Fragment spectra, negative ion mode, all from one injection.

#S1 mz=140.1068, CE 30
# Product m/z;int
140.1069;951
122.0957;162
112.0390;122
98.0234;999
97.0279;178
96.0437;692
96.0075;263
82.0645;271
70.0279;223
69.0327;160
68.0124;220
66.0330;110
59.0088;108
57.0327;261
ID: Precursor loses H2O to 122.0957. Small ions: 70.0279 C3H4NO-, 68.0124 C3H2NO-, 57.0327 C3H5O-. Retention time: 379 s.

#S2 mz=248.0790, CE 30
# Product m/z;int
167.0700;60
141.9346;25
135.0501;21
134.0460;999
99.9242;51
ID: Not annotated. Retention time: 390 s.

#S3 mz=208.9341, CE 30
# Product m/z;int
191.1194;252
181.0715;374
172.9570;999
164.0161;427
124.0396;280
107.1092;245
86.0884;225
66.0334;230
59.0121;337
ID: Precursor loses HCl to 172.9570. Retention time: 386 s.

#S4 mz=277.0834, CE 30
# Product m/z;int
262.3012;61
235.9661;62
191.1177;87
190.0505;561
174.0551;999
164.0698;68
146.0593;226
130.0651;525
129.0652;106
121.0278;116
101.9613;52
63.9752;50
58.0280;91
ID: Small ions: 58.0280 C2H4NO-. Ranked ion formulas (unconfirmed): C13H13N2O5-, score 0.41. Retention time: 388 s.

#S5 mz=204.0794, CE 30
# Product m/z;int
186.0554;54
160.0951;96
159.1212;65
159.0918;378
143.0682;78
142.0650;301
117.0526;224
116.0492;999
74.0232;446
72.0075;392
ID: Small ions: 74.0232 C2H4NO2-, 72.0075 C2H2NO2-. Ranked ion formulas (unconfirmed): C8H15NO3P-, score 0.52. If right, neutral C8H16NO3P, [M-H]-. The spectrum may be mixed. Retention time: 378 s.

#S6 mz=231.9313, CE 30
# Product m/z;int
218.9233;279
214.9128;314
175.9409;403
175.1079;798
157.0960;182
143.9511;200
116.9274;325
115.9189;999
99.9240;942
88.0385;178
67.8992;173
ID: Reads as inorganic or metal-containing ion. Retention time: 388 s.

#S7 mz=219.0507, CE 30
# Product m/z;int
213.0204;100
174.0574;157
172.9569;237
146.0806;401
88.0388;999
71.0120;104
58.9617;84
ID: Small ions: 88.0388 C3H6NO2-, 71.0120 C3H3O2-. Retention time: 361 s.

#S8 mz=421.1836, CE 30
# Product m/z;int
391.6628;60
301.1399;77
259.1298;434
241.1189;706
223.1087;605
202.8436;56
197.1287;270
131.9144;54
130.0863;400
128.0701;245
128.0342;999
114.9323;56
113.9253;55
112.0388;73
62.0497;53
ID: Precursor loses C6H10O5 to 259.1298, C6H12O6 to 241.1189. Retention time: 353 s.

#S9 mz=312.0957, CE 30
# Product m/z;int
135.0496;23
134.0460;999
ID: The ion is C11H14N5O6-. Retention time: 345 s.

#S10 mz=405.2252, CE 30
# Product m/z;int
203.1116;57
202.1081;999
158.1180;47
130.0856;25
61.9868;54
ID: The ion at 202.1081 would be the monomer if this is a proton-bound dimer. Retention time: 378 s.

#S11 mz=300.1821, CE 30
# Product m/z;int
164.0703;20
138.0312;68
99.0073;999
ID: Ranked ion formulas (unconfirmed): C15H26NO5-, score 0.42. Retention time: 330 s.

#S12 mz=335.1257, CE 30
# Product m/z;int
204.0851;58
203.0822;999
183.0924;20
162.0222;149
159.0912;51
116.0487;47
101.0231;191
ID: Precursor loses C5H8O4 to 203.0822. Ranked ion formulas (unconfirmed): C16H19N2O6-, score 0.20. Retention time: 390 s.

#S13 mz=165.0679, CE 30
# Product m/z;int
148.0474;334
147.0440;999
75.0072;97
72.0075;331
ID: Unknown. The spectrum may be mixed. Retention time: 329 s.

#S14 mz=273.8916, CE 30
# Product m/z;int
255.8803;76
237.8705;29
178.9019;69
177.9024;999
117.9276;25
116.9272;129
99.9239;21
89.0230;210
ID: Reads as inorganic or metal-containing ion. Retention time: 366 s.

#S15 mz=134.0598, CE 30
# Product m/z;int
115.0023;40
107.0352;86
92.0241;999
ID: Tentative composition C8H8NO-. The spectrum may be mixed. Retention time: 344 s.

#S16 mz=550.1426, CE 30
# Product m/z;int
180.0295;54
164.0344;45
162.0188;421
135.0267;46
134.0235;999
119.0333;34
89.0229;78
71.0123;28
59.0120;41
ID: Small ions: 89.0229 C3H5O3-. Ranked ion formulas (unconfirmed): C18H32NO16S-, score 0.13. Retention time: 387 s.

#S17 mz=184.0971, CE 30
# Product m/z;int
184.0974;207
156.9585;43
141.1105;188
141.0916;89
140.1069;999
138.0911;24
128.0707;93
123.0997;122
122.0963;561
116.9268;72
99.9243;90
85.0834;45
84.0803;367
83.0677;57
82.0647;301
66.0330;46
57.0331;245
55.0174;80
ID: Likely formula C9H15NO3 ([M-H]-, ion C9H14NO3-). Retention time: 379 s.
Chance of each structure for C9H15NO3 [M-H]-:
  6-methyl-3-(2-methylpropyl)morpholine-2,5-dione, CC(C)CC1NC(=O)C(C)OC1=O, p=0.19
  4-methyl-2-(prop-2-enoylamino)pentanoic acid, C=CC(=O)NC(CC(C)C)C(=O)O, p=0.17
  CC(C)CC1=NOC(C)(C(=O)O)C1, p=0.08
  5-acetyl-4-butyl-1,3-oxazolidin-2-one, CCCCC1NC(=O)OC1C(C)=O, p=0.04
  3-butyl-5-methyl-4H-1,2-oxazole-5-carboxylic acid, CCCCC1=NOC(C)(C(=O)O)C1, p=0.04
  none of these, p=0.48
Peak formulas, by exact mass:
  184.0974 = C9H14NO3- (precursor)
  141.0916 = C8H13O2-
  140.1069 = C8H14NO-
  128.0707 = C6H10NO2-
  122.0963 = C8H12N-
  84.0803 = C5H10N-
  82.0647 = C5H8N-
  66.0330 = C4H4N-
  57.0331 = C3H5O-
  55.0174 = C3H3O-

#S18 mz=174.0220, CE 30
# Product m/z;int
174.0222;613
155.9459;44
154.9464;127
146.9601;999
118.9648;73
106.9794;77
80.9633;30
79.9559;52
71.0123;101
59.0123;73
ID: Small ions: 71.0123 C3H3O2-, 59.0123 C2H3O2-. Retention time: 328 s.

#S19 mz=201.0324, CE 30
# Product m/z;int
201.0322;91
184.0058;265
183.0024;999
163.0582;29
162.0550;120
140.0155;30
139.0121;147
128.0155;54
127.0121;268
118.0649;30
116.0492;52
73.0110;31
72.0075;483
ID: Small ions: 139.0121 C5H3N2O3-, 72.0075 C2H2NO2-. Retention time: 386 s.

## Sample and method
Organism: Mus musculus
Instrument: Thermo Q Exactive Orbitrap
This injection: treatment: sham surgery; strain: C57BL/6; material: kidney; time: day 21 after surgery; method: negative mode; chromatography: Reversed phase; ACQUITY UPLC® HSS T3 column
Dataset: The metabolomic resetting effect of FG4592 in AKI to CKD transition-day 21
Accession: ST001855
